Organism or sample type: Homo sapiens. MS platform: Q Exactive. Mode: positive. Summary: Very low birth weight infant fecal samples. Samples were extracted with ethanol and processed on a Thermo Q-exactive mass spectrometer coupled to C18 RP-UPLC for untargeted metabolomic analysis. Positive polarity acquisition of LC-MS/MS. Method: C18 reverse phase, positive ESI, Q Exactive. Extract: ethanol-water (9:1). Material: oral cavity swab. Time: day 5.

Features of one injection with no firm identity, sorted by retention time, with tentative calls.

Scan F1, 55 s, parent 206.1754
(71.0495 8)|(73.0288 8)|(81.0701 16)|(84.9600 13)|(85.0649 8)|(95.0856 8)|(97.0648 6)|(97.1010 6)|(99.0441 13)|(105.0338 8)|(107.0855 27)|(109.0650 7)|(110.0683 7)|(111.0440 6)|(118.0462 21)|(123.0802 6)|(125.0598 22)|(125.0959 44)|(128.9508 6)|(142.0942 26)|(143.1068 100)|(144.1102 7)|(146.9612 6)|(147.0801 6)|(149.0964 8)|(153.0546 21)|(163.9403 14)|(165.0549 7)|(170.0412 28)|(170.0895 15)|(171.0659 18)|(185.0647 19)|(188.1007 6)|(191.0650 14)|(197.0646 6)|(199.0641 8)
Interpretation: Ion C10H24NO3+, likely [M+NH4]+ of C10H20O3; structure open. Much of the strong signal is not assigned to this ion.

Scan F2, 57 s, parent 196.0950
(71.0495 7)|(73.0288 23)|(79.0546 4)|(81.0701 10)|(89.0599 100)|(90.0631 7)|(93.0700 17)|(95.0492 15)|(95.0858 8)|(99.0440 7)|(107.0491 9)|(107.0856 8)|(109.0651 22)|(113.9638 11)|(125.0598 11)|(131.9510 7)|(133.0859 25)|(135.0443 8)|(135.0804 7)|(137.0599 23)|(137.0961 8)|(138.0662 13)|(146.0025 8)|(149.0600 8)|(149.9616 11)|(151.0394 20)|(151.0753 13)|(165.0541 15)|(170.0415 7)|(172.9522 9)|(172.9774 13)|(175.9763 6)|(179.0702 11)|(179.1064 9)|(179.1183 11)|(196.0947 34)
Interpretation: Best ion formula, uncertain: C8H15NNaO3+. Another ion of the same compound would help confirm this.
Peak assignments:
- 71.0495: C4H7O+
- 73.0288: C3H5O2+
- 79.0546: C6H7+
- 81.0701: C6H9+
- 89.0599: C4H9O2+
- 93.0700: C7H9+
- 95.0492: C6H7O+
- 95.0858: C7H11+
- 99.0440: C5H7O2+ loss of C3H8NNaO
- 107.0491: C7H7O+ loss of CH8NNaO2
- 107.0856: C8H11+ loss of H4NNaO3
- 109.0651: C7H9O+ loss of CH6NNaO2
- 125.0598: C7H9O2+ loss of CH6NNaO
- 133.0859: C6H13O3+ loss of C2H2NNa
- 137.0599: C8H9O2+ loss of H6NNaO
- 196.0947: C8H15NNaO3+ precursor

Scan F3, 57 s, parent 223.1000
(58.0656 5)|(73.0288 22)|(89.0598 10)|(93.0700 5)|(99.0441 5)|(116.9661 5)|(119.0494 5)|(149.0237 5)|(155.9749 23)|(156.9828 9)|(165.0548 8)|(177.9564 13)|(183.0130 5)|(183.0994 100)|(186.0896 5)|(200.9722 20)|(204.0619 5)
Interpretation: Probably not a sample metabolite as such: iron adduct ion, FeC8H23O3+. This scan alone may not settle the call.

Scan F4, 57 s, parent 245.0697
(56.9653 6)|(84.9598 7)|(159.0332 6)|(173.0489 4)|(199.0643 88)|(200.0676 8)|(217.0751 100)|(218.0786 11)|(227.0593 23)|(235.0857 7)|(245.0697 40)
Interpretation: Likely metal adduct ion.

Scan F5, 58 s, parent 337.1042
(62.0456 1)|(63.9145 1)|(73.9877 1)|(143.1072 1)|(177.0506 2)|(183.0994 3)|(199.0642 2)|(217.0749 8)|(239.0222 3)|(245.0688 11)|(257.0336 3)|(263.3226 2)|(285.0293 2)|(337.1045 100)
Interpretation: Best ion formula, uncertain: C18H18NaO5+. This scan alone may not settle the call.

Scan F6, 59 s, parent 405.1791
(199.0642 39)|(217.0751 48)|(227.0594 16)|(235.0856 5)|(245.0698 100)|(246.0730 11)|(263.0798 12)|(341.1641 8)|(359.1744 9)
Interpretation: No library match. Tentative formulas, best first: C17H30N2O7P+ (98% of fragment height).

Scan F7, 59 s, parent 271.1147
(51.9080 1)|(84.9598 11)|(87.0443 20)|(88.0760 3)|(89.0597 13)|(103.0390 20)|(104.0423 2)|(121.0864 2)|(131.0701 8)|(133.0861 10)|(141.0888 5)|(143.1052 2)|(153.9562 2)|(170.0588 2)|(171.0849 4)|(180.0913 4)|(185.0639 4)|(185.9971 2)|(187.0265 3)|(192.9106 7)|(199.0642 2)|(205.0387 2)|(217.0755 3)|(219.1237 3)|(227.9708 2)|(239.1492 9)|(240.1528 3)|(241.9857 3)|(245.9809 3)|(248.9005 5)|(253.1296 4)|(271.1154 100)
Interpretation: Best ion formula, uncertain: C11H20NaO6+.
Peak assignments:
- 87.0443: C4H7O2+
- 89.0597: C4H9O2+
- 103.0390: C4H7O3+
- 121.0864: C5H13O3+
- 131.0701: C6H11O3+
- 133.0861: C6H13O3+
- 141.0888: C6H14NaO2+
- 219.1237: C10H19O5+ loss of CHNaO
- 271.1154: C11H20NaO6+ precursor

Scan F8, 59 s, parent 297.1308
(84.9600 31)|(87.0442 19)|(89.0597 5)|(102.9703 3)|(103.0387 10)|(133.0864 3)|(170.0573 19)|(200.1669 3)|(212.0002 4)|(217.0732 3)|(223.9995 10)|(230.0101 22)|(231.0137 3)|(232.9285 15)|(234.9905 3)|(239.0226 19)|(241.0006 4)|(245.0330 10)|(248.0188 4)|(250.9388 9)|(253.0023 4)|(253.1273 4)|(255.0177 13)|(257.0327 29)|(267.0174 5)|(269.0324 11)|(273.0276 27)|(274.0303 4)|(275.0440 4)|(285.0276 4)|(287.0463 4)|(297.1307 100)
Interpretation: Best ion formula, uncertain: C13H22NaO6+. Another ion of the same compound would help confirm this.

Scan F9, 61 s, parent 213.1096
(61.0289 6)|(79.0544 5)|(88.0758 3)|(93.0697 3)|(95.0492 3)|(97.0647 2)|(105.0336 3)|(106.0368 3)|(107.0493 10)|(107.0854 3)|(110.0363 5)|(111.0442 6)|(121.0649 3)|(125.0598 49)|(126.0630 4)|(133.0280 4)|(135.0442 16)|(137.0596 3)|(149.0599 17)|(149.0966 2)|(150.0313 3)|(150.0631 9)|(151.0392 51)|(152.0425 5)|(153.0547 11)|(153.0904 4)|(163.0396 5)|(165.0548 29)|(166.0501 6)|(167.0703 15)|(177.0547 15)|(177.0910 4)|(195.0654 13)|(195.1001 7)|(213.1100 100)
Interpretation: Best ion formula, uncertain: C9H18NaO4+. This spectrum alone may not be enough to confirm it. Much of the strong signal is not assigned to this ion.

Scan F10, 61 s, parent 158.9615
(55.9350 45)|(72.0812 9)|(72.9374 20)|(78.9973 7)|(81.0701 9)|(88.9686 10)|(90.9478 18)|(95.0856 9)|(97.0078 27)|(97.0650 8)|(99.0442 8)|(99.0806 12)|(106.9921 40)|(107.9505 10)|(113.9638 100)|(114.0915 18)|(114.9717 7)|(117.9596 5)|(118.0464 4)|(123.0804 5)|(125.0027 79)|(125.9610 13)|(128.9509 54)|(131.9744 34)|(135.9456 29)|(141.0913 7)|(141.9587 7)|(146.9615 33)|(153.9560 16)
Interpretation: Likely inorganic or metal-containing ion.

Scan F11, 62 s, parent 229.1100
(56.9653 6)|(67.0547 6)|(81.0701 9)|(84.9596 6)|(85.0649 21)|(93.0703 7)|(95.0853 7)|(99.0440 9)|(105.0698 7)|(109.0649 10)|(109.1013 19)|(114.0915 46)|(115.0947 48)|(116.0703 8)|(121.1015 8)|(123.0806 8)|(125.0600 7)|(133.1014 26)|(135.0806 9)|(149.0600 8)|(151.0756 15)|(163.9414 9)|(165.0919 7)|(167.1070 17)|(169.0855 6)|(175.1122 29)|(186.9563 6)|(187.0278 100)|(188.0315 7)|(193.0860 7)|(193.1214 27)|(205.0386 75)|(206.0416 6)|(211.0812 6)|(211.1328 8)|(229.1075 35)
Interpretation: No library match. No confident formula. Small ions: 133.1014 C10H13+, 121.1015 C9H13+, 109.1013 C8H13+, 105.0698 C8H9+, 95.0853 C7H11+, 93.0703 C7H9+, 81.0701 C6H9+, 67.0547 C5H7+.

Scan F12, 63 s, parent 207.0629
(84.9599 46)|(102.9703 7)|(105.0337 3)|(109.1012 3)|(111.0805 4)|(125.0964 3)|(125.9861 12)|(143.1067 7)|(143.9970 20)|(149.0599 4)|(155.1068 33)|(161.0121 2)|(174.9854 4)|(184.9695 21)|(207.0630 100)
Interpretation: Best ion formula, uncertain: C9H12NaO4+. Another ion of the same compound would help confirm this. Much of the strong signal is not assigned to this ion.

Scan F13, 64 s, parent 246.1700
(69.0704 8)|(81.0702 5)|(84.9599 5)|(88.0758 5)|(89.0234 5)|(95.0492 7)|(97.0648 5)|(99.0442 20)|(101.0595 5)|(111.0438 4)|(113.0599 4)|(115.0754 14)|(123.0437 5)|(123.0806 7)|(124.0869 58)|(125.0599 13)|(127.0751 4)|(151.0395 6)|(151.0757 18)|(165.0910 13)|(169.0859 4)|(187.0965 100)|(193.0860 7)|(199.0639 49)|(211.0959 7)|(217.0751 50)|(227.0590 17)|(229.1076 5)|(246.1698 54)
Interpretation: Ion C12H24NO4+, likely [M]+ of C12H24NO4; structure open.
Ranked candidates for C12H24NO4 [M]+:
- 12% 2-(6-carboxyhexanoyloxy)ethyl-trimethylazanium, C[N+](C)(C)CCOC(=O)CCCCCC(=O)O (in silico)
- 88% not listed
Peak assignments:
- 69.0704: C5H9+
- 81.0702: C6H9+
- 88.0758: C4H10NO+
- 89.0234: C3H5O3+
- 95.0492: C6H7O+
- 97.0648: C6H9O+
- 99.0442: C5H7O2+
- 101.0595: C5H9O2+
- 111.0438: C6H7O2+
- 113.0599: C6H9O2+
- 115.0754: C6H11O2+
- 123.0437: C7H7O2+
- 123.0806: C8H11O+
- 125.0599: C7H9O2+
- 127.0751: C7H11O2+
- 151.0757: C9H11O2+ loss of C3H13NO2
- 165.0910: C10H13O2+ loss of C2H11NO2
- 169.0859: C9H13O3+ loss of C3H11NO
- 187.0965: C9H15O4+ loss of C3H9N
- 246.1698: C12H24NO4+ precursor

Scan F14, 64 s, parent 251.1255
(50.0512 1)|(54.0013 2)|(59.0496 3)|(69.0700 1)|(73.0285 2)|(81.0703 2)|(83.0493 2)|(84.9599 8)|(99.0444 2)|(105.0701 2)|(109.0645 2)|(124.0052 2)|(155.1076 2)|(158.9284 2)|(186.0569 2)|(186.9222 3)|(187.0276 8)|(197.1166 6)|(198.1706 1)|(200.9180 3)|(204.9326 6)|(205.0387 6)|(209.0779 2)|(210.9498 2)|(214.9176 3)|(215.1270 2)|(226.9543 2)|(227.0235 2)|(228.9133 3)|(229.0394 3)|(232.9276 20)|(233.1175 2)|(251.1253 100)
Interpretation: Best ion formula, uncertain: C12H20NaO4+.

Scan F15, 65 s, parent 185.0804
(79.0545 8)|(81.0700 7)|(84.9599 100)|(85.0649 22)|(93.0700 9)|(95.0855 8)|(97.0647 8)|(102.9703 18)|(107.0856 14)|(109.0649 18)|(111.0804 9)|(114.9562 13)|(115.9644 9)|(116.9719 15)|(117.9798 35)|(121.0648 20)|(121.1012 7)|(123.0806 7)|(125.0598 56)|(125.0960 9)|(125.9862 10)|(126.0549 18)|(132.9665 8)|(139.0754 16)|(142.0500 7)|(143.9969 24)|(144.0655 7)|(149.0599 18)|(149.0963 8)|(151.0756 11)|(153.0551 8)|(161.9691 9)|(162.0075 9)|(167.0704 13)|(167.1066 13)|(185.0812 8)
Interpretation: Ion C9H13O4+, likely [M+H]+ of C9H12O4; structure open. Much of the strong signal is not assigned to this ion.

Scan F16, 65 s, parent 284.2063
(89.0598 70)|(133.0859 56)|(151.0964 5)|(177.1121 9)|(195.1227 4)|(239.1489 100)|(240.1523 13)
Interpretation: Tentatively 3,6,9,12,15-Pentaoxaheptadecan-1-ol, CCOCCOCCOCCOCCOCCO (C12H26O6, [M+NH4]+). Likely class: Organooxygen compounds.
Ranked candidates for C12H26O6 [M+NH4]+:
- 55% 3,6,9,12,15-Pentaoxaheptadecan-1-ol, CCOCCOCCOCCOCCOCCO
- 45% not listed
Peak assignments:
- 89.0598: C4H9O2+
- 133.0859: C6H13O3+
- 151.0964: C6H15O4+
- 195.1227: C8H19O5+ loss of C4H11NO
- 239.1489: C10H23O6+ loss of C2H7N
